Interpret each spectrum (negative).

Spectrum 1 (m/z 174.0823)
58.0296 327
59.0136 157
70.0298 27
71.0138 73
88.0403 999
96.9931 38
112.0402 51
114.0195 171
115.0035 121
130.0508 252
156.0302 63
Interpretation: Unassigned. The spectrum may be mixed. It comes off at 9.4 min. CE 40.

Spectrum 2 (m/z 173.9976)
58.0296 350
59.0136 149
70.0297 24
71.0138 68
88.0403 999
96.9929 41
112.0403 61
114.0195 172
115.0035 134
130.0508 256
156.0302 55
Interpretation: Unassigned. The spectrum may be mixed. It comes off at 9.4 min. CE 40.

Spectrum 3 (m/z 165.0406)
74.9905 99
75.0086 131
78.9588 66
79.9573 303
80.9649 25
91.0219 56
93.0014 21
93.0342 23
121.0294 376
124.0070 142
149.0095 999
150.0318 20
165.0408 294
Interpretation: [M-H]- of C5H10O6; best candidate, uncertain: Xylonic acid, O=C(O)C(O)C(O)C(O)CO. This scan alone may not settle the call. (p = 0.55). It comes off at 9.4 min. CE 40.
Peaks:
  75.0086: C2H3O3- (loss of C3H6O3)
  149.0095: C4H5O6- (loss of CH4)
  165.0408: C5H9O6- precursor
Structure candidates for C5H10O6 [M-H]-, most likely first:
  Xylonic acid, O=C(O)C(O)C(O)C(O)CO (0.55)
  not listed (0.45)

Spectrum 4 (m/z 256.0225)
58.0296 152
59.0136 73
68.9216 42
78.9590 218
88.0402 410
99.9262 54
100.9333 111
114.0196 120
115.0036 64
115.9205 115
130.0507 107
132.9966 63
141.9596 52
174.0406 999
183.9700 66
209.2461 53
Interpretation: Ion formula probably C6H11NO8P-. (p = 0.51). It comes off at 9.4 min. CE 40.
Peaks:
  58.0296: C2H4NO-
  59.0136: C2H3O2-
  78.9590: O3P-
  88.0402: C3H6NO2-
  114.0196: C4H4NO3-
  115.0036: C4H3O4-
  130.0507: C5H8NO3-
  174.0406: C6H8NO5- (loss of H3O3P)

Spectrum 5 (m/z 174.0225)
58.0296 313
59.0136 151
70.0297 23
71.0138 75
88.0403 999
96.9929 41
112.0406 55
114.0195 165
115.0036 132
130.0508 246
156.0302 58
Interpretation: Candidate ion formulas, none certain: C6H8NO3S- 0.87. Top candidate: [M-H]- of C6H9NO3S. Under C6H8NO3S-: fragment formulas: 130.0508 C5H8NO3-, 114.0195 C4H4NO3-, 112.0406 C5H6NO2-, 96.9929 C4HO3-, 88.0403 C3H6NO2-, 71.0138 C3H3O2-, 59.0136 C2H3O2-, 58.0296 C2H4NO-. The spectrum may be mixed. It comes off at 9.4 min. CE 40.

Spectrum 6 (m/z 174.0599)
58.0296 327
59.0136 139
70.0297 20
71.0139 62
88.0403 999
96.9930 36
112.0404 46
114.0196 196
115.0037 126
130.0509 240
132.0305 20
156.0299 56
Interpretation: Unknown. The spectrum may be mixed. It comes off at 9.4 min. CE 40.

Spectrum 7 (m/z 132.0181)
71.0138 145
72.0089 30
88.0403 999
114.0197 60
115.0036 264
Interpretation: No confident match or formula. The spectrum may be mixed. It comes off at 9.4 min. CE 40.

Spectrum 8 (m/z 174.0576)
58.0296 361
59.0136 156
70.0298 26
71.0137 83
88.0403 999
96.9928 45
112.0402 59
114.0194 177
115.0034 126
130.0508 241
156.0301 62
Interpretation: Unknown. The spectrum may be mixed. It comes off at 9.4 min. CE 40.

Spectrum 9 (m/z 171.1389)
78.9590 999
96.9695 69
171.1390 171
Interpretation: Ion C10H19O2-, likely [M-H]- of C10H20O2; structure open. Some main peaks are unassigned, so the spectrum may be mixed. The spectrum may be mixed. It comes off at 9.4 min. CE 40.

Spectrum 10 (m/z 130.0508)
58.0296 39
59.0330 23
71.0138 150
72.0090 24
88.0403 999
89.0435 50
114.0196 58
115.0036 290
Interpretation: The ion is C5H8NO3-. This scan alone may not settle the call. (p = 0.98). It comes off at 9.4 min. CE 40.
Peaks:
  71.0138: C3H3O2- (loss of C2H5NO)
  88.0403: C3H6NO2- (loss of C2H2O)
  114.0196: C4H4NO3- (loss of CH4)

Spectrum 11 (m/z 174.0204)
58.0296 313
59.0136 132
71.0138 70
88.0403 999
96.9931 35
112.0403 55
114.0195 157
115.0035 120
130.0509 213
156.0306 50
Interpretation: No annotation. The spectrum may be mixed. It comes off at 9.4 min. CE 40.

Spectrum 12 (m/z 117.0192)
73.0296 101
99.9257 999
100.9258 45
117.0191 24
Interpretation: The ion is C4H5O4-. The spectrum may be mixed. It comes off at 9.4 min. CE 40.

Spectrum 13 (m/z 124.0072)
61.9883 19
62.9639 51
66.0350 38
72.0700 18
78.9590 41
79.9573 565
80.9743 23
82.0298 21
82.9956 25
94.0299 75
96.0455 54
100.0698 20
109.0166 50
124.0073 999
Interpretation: Not annotated. It comes off at 9.4 min. CE 40.

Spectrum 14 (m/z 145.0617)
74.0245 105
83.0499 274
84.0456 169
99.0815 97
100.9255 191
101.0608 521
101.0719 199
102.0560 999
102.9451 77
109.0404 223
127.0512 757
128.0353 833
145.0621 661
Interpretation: [M-H]- of C5H10N2O3; best candidate, uncertain: Glutamine, NC(=O)CCC(N)C(=O)O. Likely class: Carboxylic acids and derivatives. (p = 0.53). It comes off at 9.4 min. CE 40.
Peaks:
  74.0245: C2H4NO2- (loss of C3H5NO)
  84.0456: C4H6NO- (loss of CH3NO2)
  101.0719: C4H9N2O- (loss of CO2)
  102.0560: C4H8NO2- (loss of HNCO)
  109.0404: C5H5N2O- (loss of 2 H2O)
  127.0512: C5H7N2O2- (loss of H2O)
  128.0353: C5H6NO3- (loss of NH3)
  145.0621: C5H9N2O3- precursor
Structure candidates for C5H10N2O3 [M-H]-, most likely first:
  Glutamine, NC(=O)CCC(N)C(=O)O (0.53)
  not listed (0.47)

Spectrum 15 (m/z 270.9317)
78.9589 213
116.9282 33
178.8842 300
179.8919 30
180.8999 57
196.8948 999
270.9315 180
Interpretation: Likely inorganic or metal-containing ion. (p = 0.80). It comes off at 9.4 min. CE 40.

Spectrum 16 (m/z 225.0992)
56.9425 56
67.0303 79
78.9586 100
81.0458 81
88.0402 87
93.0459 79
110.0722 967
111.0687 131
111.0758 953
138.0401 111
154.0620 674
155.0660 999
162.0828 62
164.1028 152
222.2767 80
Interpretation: The ion is C9H13N4O3-. Some main peaks are unassigned, so the spectrum may be mixed. It comes off at 9.4 min. CE 40.

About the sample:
Mass spectrometer: Thermo Q Exactive HF-X Orbitrap
Study design: Untargeted metabolomics of mouse cortex and hippocampus compares normal daily sleep, rebound sleep after gentle sleep deprivation, and sickness sleep after LPS injection. All samples were collected at the same time of day to remove circadian effects.
Run details: run type: pooled QC; method: data-dependent MS/MS, negative mode; material: Brain; chromatography: HILIC; SeQuant ZIC- pHILIC (150 x 2.1mm,5um)
Project: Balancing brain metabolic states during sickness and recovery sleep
